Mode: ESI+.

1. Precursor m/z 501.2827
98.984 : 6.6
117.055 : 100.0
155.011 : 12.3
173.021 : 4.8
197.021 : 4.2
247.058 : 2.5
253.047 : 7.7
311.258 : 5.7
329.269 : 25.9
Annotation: Tentatively the lipid LPG 16:0;O (C22H45O10P, [M+H]+). Confidence 0.63. Observed at 10.1 min.
Fragment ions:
  329.269 C19H37O4+ (C3H9O6P lost)
  311.258 C19H35O3+ (C3H11O7P lost)
  253.047 C8H14O7P+
  197.021 C5H10O6P+
  173.021 C3H10O6P+
  155.011 C3H8O5P+
  117.055 C5H9O3+
  98.984 H4O4P+

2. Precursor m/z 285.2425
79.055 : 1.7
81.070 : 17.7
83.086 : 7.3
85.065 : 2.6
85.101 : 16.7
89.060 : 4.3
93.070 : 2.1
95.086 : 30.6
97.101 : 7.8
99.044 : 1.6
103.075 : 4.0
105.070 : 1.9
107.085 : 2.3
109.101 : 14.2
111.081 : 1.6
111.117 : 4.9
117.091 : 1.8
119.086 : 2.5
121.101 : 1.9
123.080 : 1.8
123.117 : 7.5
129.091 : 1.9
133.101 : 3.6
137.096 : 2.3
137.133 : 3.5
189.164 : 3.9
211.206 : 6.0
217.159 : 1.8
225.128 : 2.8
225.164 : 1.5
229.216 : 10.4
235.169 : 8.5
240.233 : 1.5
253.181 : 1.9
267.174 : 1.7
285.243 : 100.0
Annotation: Tentatively the lipid MG 14:0 (C17H34O4, [M+H-H2O]+). Confidence 0.67. Observed at 10.0 min.
Fragment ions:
  285.243 C17H33O3+ (precursor)
  229.216 C14H29O2+ (C3H4O lost)
  211.206 C14H27O+ (C3H6O2 lost)
  189.164 C14H21+ (C3H12O3 lost)
  137.133 C10H17+ (C7H16O3 lost)
  137.096 C9H13O+ (C8H20O2 lost)
  133.101 C10H13+ (C7H20O3 lost)
  129.091 C7H13O2+ (C10H20O lost)
  123.117 C9H15+ (C8H18O3 lost)
  123.080 C8H11O+ (C9H22O2 lost)
  121.101 C9H13+ (C8H20O3 lost)
  119.086 C9H11+ (C8H22O3 lost)
  117.091 C6H13O2+ (C11H20O lost)
  111.117 C8H15+ (C9H18O3 lost)
  111.081 C7H11O+ (C10H22O2 lost)
  109.101 C8H13+ (C9H20O3 lost)
  107.085 C8H11+ (C9H22O3 lost)
  105.070 C8H9+ (C9H24O3 lost)
  103.075 C5H11O2+ (C12H22O lost)
  99.044 C5H7O2+ (C12H26O lost)
  97.101 C7H13+ (C10H20O3 lost)
  95.086 C7H11+ (C10H22O3 lost)
  93.070 C7H9+ (C10H24O3 lost)
  85.101 C6H13+
  85.065 C5H9O+
  83.086 C6H11+
  81.070 C6H9+
  79.055 C6H7+

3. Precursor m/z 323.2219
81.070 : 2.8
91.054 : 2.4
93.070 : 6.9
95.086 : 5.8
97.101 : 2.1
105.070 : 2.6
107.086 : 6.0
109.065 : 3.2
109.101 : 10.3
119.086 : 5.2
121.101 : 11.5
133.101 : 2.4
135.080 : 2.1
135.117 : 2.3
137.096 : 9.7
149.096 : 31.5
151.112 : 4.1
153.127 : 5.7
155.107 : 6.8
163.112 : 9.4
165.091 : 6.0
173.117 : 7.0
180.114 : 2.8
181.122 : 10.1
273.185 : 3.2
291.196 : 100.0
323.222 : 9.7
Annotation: Tentatively the lipid FA 18:4;O2 methyl ester (C19H30O4, [M+H]+). Confidence 0.55. Observed at 10.1 min.
Fragment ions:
  323.222 C19H31O4+ (precursor)
  291.196 C18H27O3+ (CH4O lost)
  181.122 C11H17O2+ (C8H14O2 lost)
  173.117 C9H17O3+ (C10H14O lost)
  165.091 C10H13O2+ (C9H18O2 lost)
  163.112 C11H15O+ (C8H16O3 lost)
  155.107 C9H15O2+ (C10H16O2 lost)
  153.127 C10H17O+ (C9H14O3 lost)
  151.112 C10H15O+ (C9H16O3 lost)
  149.096 C10H13O+ (C9H18O3 lost)
  137.096 C9H13O+ (C10H18O3 lost)
  121.101 C9H13+
  119.086 C9H11+
  109.101 C8H13+
  107.086 C8H11+
  95.086 C7H11+
  93.070 C7H9+

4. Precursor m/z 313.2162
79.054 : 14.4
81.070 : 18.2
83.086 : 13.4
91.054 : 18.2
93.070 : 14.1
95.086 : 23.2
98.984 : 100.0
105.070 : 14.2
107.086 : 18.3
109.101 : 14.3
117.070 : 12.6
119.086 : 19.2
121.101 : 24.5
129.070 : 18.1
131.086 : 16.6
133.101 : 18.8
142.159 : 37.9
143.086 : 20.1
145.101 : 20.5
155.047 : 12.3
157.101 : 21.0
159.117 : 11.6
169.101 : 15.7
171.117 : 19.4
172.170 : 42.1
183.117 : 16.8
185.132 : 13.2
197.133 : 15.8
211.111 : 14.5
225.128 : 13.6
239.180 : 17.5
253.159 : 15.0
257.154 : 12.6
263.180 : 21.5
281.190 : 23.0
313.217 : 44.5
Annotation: Composition C21H29O2+; not identified further. Confidence 0.99. Observed at 10.1 min.
Fragment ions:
  313.217 C21H29O2+ (precursor)
  281.190 C20H25O+ (CH4O lost)
  263.180 C20H23+ (CH6O2 lost)
  257.154 C17H21O2+ (C4H8 lost)
  253.159 C18H21O+ (C3H8O lost)
  239.180 C18H23+ (C3H6O2 lost)
  225.128 C16H17O+ (C5H12O lost)
  211.111 C15H15O+ (C6H14O lost)
  197.133 C15H17+ (C6H12O2 lost)
  185.132 C14H17+ (C7H12O2 lost)
  183.117 C14H15+ (C7H14O2 lost)
  171.117 C13H15+ (C8H14O2 lost)
  169.101 C13H13+ (C8H16O2 lost)
  159.117 C12H15+ (C9H14O2 lost)
  157.101 C12H13+ (C9H16O2 lost)
  145.101 C11H13+ (C10H16O2 lost)
  143.086 C11H11+ (C10H18O2 lost)
  133.101 C10H13+ (C11H16O2 lost)
  131.086 C10H11+ (C11H18O2 lost)
  129.070 C10H9+ (C11H20O2 lost)
  121.101 C9H13+ (C12H16O2 lost)
  119.086 C9H11+ (C12H18O2 lost)
  117.070 C9H9+ (C12H20O2 lost)
  109.101 C8H13+
  107.086 C8H11+
  105.070 C8H9+
  95.086 C7H11+
  93.070 C7H9+
  91.054 C7H7+
  83.086 C6H11+
  81.070 C6H9+
  79.054 C6H7+

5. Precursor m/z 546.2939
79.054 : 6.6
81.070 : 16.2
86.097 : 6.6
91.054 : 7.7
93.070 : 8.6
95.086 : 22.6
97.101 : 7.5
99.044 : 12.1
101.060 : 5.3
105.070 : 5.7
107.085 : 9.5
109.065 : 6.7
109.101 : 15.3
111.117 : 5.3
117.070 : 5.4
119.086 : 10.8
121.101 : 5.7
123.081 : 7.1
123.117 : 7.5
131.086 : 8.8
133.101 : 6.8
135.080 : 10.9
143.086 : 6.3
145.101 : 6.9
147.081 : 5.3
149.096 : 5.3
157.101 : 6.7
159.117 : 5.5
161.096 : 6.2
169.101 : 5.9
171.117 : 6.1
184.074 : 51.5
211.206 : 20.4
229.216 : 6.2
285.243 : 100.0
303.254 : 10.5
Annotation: Formula candidates: C23H48NO11S+, score 0.13; C30H41N3NaO5+, score 0.08. Low-mass fragments fit 171.117 C13H15+, 169.101 C13H13+, 159.117 C12H15+, 157.101 C12H13+, 149.096 C10H13O+, 145.101 C11H13+, 143.086 C11H11+, 135.080 C9H11O+, 133.101 C10H13+, 131.086 C10H11+, 123.117 C9H15+, 123.081 C8H11O+, 121.101 C9H13+, 119.086 C9H11+, 117.070 C9H9+, 111.117 C8H15+, 109.101 C8H13+, 109.065 C7H9O+, 107.085 C8H11+, 105.070 C8H9+, 101.060 C5H9O2+, 99.044 C5H7O2+, 97.101 C7H13+, 95.086 C7H11+, 93.070 C7H9+, 91.054 C7H7+, 86.097 C5H12N+, 81.070 C6H9+, 79.054 C6H7+. Observed at 9.9 min.

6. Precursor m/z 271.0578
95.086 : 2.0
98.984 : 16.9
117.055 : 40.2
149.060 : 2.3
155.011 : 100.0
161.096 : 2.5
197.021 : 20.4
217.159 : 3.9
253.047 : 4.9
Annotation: Formula candidates: C8H16O8P+, score 0.78; C13H12NaO5+, score 0.18. The first would be C8H15O8P as [M+H]+. Under C8H16O8P+: main product ions: 253.047 C8H14O7P+, 197.021 C5H10O6P+, 155.011 C3H8O5P+, 117.055 C5H9O3+, 98.984 H4O4P+. Observed at 10.2 min.

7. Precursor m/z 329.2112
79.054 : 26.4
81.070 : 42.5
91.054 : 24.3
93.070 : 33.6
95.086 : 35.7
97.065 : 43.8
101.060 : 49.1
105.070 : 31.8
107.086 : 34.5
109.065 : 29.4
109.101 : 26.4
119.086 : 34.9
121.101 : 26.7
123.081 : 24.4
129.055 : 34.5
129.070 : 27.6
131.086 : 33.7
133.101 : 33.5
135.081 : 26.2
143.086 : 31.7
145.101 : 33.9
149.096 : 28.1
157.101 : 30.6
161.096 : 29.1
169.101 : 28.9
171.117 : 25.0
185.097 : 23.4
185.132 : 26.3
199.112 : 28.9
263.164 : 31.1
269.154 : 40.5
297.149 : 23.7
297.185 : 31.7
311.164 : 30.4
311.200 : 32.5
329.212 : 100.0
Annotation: Tentatively the lipid FA 20:7;O methyl ester (C21H28O3, [M+H]+). Confidence 0.52. Observed at 9.9 min.
Fragment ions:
  329.212 C21H29O3+ (precursor)
  311.200 C21H27O2+ (H2O lost)
  297.185 C20H25O2+ (CH4O lost)
  269.154 C18H21O2+ (C3H8O lost)
  263.164 C16H23O3+ (C5H6 lost)
  199.112 C14H15O+ (C7H14O2 lost)
  185.132 C14H17+ (C7H12O3 lost)
  185.097 C13H13O+ (C8H16O2 lost)
  171.117 C13H15+ (C8H14O3 lost)
  169.101 C13H13+ (C8H16O3 lost)
  161.096 C11H13O+ (C10H16O2 lost)
  157.101 C12H13+ (C9H16O3 lost)
  149.096 C10H13O+ (C11H16O2 lost)
  145.101 C11H13+ (C10H16O3 lost)
  143.086 C11H11+ (C10H18O3 lost)
  135.081 C9H11O+ (C12H18O2 lost)
  133.101 C10H13+ (C11H16O3 lost)
  131.086 C10H11+ (C11H18O3 lost)
  129.070 C10H9+
  129.055 C6H9O3+
  123.081 C8H11O+
  121.101 C9H13+
  119.086 C9H11+
  109.101 C8H13+
  109.065 C7H9O+
  107.086 C8H11+
  105.070 C8H9+
  101.060 C5H9O2+
  97.065 C6H9O+
  95.086 C7H11+
  93.070 C7H9+
  91.054 C7H7+
  81.070 C6H9+
  79.054 C6H7+

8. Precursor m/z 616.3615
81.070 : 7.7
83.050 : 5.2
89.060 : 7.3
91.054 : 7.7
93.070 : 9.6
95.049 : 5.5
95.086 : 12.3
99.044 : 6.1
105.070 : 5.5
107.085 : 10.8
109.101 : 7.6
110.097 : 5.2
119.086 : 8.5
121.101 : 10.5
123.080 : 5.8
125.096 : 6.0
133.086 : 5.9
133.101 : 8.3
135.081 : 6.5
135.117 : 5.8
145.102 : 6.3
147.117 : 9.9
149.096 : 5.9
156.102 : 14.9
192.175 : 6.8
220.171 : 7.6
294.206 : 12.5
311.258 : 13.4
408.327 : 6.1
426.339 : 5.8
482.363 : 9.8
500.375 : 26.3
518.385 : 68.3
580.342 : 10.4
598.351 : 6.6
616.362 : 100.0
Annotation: Losses from the precursor: 2 H2O to 580.342, H3PO4 to 518.385. Low-mass fragments fit 156.102 C8H14NO2+, 149.096 C10H13O+, 147.117 C11H15+, 145.102 C11H13+, 135.117 C10H15+, 135.081 C9H11O+, 133.101 C10H13+, 133.086 C6H13O3+, 125.096 C8H13O+, 123.080 C8H11O+, 121.101 C9H13+, 119.086 C9H11+, 110.097 C7H12N+, 109.101 C8H13+, 107.085 C8H11+, 105.070 C8H9+, 99.044 C5H7O2+, 95.086 C7H11+, 95.049 C6H7O+, 93.070 C7H9+, 91.054 C7H7+, 89.060 C4H9O2+, 83.050 C5H7O+, 81.070 C6H9+. Observed at 9.9 min.

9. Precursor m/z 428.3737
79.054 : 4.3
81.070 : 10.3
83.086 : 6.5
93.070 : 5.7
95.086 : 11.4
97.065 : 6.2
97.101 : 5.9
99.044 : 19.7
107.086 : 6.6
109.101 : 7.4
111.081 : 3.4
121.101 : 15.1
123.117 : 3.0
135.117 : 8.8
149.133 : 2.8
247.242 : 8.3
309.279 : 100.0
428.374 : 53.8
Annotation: C25H50NO4+; most likely C25H50NO4 as [M]+. No structure assigned. Confidence 0.86. Observed at 10.1 min.
Fragment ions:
  428.374 C25H50NO4+ (precursor)
  309.279 C20H37O2+ (C5H13NO2 lost)
  135.117 C10H15+
  121.101 C9H13+
  109.101 C8H13+
  107.086 C8H11+
  99.044 C5H7O2+
  97.101 C7H13+
  97.065 C6H9O+
  95.086 C7H11+
  93.070 C7H9+
  83.086 C6H11+
  81.070 C6H9+
  79.054 C6H7+

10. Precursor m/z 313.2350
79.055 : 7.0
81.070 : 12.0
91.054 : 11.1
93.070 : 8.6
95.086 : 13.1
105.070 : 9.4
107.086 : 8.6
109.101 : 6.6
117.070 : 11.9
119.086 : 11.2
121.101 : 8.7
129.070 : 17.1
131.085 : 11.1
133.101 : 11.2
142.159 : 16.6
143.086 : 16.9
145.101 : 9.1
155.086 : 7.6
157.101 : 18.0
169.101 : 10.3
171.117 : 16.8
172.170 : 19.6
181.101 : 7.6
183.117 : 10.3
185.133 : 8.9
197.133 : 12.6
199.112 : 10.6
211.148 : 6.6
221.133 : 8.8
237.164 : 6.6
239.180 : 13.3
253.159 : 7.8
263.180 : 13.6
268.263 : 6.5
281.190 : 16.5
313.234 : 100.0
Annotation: Tentative composition C16H34NaO4+. This ion alone may not settle the call. Observed at 10.2 min.

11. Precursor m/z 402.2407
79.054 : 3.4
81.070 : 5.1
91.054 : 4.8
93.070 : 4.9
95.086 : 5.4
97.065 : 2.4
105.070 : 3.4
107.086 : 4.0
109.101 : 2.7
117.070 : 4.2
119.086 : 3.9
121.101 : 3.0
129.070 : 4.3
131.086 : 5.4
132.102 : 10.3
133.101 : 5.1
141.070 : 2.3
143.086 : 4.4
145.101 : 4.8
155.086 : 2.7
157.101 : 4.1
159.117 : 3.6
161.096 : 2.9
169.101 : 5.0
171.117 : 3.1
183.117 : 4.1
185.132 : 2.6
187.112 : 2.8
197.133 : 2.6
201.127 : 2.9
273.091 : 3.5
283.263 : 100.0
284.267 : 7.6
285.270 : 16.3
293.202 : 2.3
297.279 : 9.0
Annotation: Low-mass fragments fit 169.101 C13H13+, 133.101 C10H13+, 132.102 C6H14NO2+, 131.086 C10H11+, 95.086 C7H11+, 81.070 C6H9+. Observed at 10.0 min.

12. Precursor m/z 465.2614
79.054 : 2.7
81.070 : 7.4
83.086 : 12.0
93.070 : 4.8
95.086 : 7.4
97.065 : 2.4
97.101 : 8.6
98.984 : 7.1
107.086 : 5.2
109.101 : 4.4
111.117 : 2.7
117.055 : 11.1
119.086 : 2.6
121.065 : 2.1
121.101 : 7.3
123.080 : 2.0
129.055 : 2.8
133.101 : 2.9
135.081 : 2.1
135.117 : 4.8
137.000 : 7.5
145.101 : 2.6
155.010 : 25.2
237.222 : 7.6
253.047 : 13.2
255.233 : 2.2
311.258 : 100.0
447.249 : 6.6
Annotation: Tentative composition C22H42O8P+. Confidence 0.81. Observed at 10.2 min.
Fragment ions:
  311.258 C19H35O3+ (C3H7O5P lost)
  253.047 C8H14O7P+
  237.222 C16H29O+
  155.010 C3H8O5P+
  137.000 C3H6O4P+
  135.117 C10H15+
  121.101 C9H13+
  117.055 C5H9O3+
  109.101 C8H13+
  107.086 C8H11+
  98.984 H4O4P+
  97.101 C7H13+
  95.086 C7H11+
  93.070 C7H9+
  83.086 C6H11+
  81.070 C6H9+

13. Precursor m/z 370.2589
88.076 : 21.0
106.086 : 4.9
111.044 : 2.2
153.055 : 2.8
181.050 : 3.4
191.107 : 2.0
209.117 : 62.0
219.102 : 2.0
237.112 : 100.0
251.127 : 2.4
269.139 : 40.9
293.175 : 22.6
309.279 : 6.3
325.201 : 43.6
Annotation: Tentative composition C20H36NO5+. Confidence 0.58. Observed at 10.0 min.
Fragment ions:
  325.201 C18H29O5+ (C2H7N lost)
  293.175 C17H25O4+ (C3H11NO lost)
  269.139 C14H21O5+ (C6H15N lost)
  209.117 C12H17O3+ (C8H19NO2 lost)

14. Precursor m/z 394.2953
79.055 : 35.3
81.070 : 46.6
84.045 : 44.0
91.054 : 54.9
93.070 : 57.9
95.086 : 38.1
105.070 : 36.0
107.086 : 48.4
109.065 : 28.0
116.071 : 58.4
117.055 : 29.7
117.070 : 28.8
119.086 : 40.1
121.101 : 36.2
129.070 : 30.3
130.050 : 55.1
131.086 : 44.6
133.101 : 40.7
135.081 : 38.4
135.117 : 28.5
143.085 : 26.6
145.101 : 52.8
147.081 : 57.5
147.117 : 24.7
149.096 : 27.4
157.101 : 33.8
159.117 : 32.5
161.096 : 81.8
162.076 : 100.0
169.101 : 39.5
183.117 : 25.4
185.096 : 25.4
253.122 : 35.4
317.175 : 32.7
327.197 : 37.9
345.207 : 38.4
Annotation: Tentative composition C23H40NO4+. Confidence 0.88. Observed at 10.1 min.
Fragment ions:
  185.096 C13H13O+
  183.117 C14H15+
  169.101 C13H13+
  162.076 C6H12NO4+
  161.096 C11H13O+
  159.117 C12H15+
  157.101 C12H13+
  149.096 C10H13O+
  147.117 C11H15+
  147.081 C10H11O+
  145.101 C11H13+
  143.085 C11H11+
  135.117 C10H15+
  135.081 C9H11O+
  133.101 C10H13+
  131.086 C10H11+
  129.070 C10H9+
  121.101 C9H13+
  119.086 C9H11+
  117.070 C9H9+
  117.055 C5H9O3+
  109.065 C7H9O+
  107.086 C8H11+
  105.070 C8H9+
  95.086 C7H11+
  93.070 C7H9+
  91.054 C7H7+
  81.070 C6H9+
  79.055 C6H7+

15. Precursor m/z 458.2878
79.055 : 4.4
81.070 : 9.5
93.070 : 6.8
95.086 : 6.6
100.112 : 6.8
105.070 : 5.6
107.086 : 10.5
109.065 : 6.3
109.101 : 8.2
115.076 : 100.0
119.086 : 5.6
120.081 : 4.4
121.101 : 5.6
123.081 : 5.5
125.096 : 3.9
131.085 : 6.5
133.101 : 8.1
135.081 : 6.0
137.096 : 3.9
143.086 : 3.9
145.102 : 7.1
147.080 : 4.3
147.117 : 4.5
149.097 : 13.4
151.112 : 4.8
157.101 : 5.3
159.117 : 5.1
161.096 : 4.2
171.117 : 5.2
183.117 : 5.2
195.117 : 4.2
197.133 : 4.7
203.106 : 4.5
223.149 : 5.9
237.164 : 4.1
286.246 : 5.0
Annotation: Formula candidates: C20H45NO8P+, score 0.20. Low-mass fragments fit 171.117 C13H15+, 159.117 C12H15+, 157.101 C12H13+, 149.097 C10H13O+, 145.102 C11H13+, 135.081 C9H11O+, 133.101 C10H13+, 131.085 C10H11+, 123.081 C8H11O+, 121.101 C9H13+, 119.086 C9H11+, 115.076 C6H11O2+, 109.101 C8H13+, 109.065 C7H9O+, 107.086 C8H11+, 105.070 C8H9+, 100.112 C6H14N+, 95.086 C7H11+, 93.070 C7H9+, 81.070 C6H9+. Observed at 10.1 min.

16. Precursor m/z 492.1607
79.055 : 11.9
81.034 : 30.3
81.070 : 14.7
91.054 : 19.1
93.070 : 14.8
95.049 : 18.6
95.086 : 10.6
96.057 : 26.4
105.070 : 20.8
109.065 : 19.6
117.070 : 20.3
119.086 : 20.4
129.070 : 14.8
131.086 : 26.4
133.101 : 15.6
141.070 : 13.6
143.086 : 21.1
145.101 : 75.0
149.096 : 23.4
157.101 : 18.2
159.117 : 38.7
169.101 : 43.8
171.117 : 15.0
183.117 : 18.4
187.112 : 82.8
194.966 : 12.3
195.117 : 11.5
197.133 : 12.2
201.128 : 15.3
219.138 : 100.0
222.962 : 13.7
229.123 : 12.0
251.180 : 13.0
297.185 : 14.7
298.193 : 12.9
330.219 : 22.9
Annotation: Formula candidates: C25H31ClNO5S+, score 0.10. Low-mass fragments fit 171.117 C13H15+, 169.101 C13H13+, 159.117 C12H15+, 157.101 C12H13+, 149.096 C10H13O+, 145.101 C11H13+, 143.086 C11H11+, 141.070 C11H9+, 133.101 C10H13+, 131.086 C10H11+, 129.070 C10H9+, 119.086 C9H11+, 117.070 C9H9+, 109.065 C7H9O+, 105.070 C8H9+, 95.086 C7H11+, 95.049 C6H7O+, 93.070 C7H9+, 91.054 C7H7+, 81.070 C6H9+, 81.034 C5H5O+, 79.055 C6H7+. Observed at 10.2 min.

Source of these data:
Source given for the study: Ocean Environmental Samples
Instrument: Q Exactive
Method: Q Exactive
Study: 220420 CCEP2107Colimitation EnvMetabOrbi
Tags: Ocean
Accession: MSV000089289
